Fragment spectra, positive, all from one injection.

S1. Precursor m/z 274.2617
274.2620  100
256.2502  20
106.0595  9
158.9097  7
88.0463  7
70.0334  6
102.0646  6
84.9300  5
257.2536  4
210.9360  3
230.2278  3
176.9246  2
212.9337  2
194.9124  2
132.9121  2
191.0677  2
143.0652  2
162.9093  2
Losses from the precursor: H2O to 256.2502. Retention time: 3.6 min.

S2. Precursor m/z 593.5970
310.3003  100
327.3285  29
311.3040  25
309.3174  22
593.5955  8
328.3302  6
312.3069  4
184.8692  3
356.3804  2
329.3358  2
Ranked ion formulas (unconfirmed): C38H77N2O2+, score 0.40. Retention time: 9.2 min.

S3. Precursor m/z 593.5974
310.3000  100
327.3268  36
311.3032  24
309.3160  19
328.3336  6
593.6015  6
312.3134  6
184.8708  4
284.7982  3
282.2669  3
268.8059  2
Ranked ion formulas (unconfirmed): C38H77N2O2+, score 0.72. If right, neutral C38H76N2O2, [M+H]+. Retention time: 9.1 min.

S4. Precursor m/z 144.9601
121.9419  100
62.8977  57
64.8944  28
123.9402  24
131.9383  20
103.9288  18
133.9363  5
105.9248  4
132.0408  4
Reads as inorganic or metal-containing ion. Confidence 0.80. Retention time: 12.2 min.

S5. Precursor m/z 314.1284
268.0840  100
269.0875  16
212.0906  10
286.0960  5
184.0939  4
Losses from the precursor: C2H6O to 268.0840. Retention time: 4.0 min.

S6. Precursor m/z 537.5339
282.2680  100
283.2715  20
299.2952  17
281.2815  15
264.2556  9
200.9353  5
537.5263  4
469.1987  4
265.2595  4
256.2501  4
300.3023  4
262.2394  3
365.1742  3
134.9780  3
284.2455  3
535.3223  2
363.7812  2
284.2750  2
Ranked ion formulas (unconfirmed): C34H69N2O2+, score 0.11. Retention time: 10.3 min.

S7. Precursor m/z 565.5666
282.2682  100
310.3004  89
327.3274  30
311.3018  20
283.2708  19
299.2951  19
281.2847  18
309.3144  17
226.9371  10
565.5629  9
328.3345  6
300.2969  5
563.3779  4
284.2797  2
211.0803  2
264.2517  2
Ranked ion formulas (unconfirmed): C36H73N2O2+, score 0.23. Retention time: 11.3 min.

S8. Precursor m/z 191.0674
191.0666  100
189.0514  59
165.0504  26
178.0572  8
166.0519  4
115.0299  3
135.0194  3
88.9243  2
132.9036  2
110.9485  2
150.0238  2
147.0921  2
Ranked ion formulas (unconfirmed): C7H15N2S2+, score 0.08. Retention time: 2.7 min.

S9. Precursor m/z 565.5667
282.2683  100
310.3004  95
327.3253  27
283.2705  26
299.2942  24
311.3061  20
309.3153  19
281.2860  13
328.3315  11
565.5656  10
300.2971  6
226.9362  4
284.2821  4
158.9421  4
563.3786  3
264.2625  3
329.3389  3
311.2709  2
Ranked ion formulas (unconfirmed): C36H73N2O2+, score 0.28. Retention time: 11.3 min.

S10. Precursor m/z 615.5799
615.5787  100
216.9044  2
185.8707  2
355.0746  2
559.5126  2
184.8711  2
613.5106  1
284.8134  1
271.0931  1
Reads as inorganic or metal-containing ion. A better scan would help confirm this. Confidence 0.78. Retention time: 9.1 min.

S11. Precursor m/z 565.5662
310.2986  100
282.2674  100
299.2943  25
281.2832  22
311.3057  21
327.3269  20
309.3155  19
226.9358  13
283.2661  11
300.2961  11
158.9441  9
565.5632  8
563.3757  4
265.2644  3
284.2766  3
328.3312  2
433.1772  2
Ranked ion formulas (unconfirmed): C36H73N2O2+, score 0.30. Retention time: 11.4 min.

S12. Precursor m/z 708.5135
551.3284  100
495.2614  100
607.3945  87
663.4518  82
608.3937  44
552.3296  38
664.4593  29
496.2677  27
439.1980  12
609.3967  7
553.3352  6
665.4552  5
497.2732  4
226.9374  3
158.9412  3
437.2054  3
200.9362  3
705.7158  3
Losses from the precursor: C2H7N to 663.4518. Ranked ion formulas (unconfirmed): C37H76NO7P2+, score 0.12. Retention time: 10.2 min.

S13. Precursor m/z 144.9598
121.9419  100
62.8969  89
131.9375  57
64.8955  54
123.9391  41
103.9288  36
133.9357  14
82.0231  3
Reads as inorganic or metal-containing ion. Confidence 0.80. Retention time: 12.2 min.

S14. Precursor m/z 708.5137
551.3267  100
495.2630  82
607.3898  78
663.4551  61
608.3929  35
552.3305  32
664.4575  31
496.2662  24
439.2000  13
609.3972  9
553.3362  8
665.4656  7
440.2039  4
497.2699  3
Losses from the precursor: C2H7N to 663.4551. Ranked ion formulas (unconfirmed): C37H75NO9P+, score 0.08. Retention time: 10.2 min.

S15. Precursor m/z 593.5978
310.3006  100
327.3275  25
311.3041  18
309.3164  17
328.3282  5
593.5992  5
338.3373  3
Ranked ion formulas (unconfirmed): C38H77N2O2+, score 0.72. If right, neutral C38H76N2O2, [M+H]+. Retention time: 9.3 min.

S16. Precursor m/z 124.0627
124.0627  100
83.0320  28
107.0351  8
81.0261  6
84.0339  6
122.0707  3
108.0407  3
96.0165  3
Losses from the precursor: NH3 to 107.0351. Ion formula probably C4H6N5+. Possibly formed in the source. Retention time: 12.2 min.

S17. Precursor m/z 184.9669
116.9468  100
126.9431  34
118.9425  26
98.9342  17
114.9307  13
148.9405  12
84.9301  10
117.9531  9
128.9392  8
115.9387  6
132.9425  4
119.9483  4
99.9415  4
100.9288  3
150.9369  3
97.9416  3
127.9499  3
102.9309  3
Reads as inorganic or metal-containing ion. Confidence 0.80. Retention time: 12.3 min.

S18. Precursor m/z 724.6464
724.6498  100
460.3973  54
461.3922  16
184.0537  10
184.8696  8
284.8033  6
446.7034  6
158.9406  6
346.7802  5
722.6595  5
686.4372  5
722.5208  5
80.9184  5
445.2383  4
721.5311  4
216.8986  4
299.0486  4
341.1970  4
Ranked ion formulas (unconfirmed): C44H86NO6+, score 0.09. Retention time: 8.6 min.

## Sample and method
Acquired on: maXis
Study design: Cyanobacteria crude extracts and solid-phase extraction (SPE) fractions were analysed by LC-MS/MS for molecular networking. The runs include extracts, fractions, pooled QC and methanol blanks, with no designed comparison between conditions.
Run type: pooled QC
Method: C18 reversed phase, ESI, maXis Q-TOF
Dataset: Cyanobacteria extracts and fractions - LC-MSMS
Keywords: Cyanobacteria
Accession: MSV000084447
